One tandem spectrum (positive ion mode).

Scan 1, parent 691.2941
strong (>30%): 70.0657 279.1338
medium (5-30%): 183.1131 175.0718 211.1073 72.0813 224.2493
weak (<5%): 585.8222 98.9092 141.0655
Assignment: By mass alone: 72.0813 C4H10N+, 70.0657 C4H8N+. Often a marker: 70.0657 (proline immonium); isomers are possible. Observed at 4.8 min.

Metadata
Organism: Synechococcus elongatus PCC 7942
Instrument: Q Exactive HF
Study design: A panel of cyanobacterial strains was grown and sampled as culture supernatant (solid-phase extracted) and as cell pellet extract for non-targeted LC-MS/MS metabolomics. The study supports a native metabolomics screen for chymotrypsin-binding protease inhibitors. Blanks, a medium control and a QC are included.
Material: cell pellet
Method: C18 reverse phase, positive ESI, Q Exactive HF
Extract: methanol-water (4:1)
Title: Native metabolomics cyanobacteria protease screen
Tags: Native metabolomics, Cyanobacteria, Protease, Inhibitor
